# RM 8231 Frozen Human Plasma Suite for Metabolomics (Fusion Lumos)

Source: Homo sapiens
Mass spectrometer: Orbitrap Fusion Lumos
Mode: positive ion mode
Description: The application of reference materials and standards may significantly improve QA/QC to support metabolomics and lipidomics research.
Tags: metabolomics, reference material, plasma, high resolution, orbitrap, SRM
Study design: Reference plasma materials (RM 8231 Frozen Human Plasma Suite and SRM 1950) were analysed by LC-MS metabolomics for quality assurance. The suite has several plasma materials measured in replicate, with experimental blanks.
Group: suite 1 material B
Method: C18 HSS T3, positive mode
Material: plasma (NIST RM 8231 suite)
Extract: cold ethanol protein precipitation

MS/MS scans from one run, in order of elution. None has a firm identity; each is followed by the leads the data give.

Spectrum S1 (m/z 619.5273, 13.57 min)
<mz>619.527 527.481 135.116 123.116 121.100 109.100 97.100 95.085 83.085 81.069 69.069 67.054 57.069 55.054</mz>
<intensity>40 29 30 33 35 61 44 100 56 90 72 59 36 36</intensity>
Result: Likely formula C39H70O5 ([M+H]+, ion C39H71O5+).
Annotated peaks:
619.527 = C39H71O5+ precursor
135.116 = C10H15+
123.116 = C9H15+
121.100 = C9H13+
109.100 = C8H13+
97.100 = C7H13+
95.085 = C7H11+
83.085 = C6H11+
81.069 = C6H9+
69.069 = C5H9+
67.054 = C5H7+
57.069 = C4H9+
55.054 = C4H7+

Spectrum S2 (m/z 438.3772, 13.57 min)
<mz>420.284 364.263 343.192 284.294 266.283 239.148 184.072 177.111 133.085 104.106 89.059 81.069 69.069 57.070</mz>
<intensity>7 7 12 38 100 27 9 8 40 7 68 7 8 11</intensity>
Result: Likely formula C23H48O6 ([M+NH4]+, ion C23H52NO6+).

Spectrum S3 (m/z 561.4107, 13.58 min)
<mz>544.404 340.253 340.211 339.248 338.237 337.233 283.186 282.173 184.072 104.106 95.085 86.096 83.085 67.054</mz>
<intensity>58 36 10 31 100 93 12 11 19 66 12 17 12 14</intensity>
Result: By mass alone: 104.106 C5H14NO+, 95.085 C7H11+, 86.096 C5H12N+, 83.085 C6H11+, 67.054 C5H7+. Commonly read as 104.106 (choline), though other structures fit. No confident formula. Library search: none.
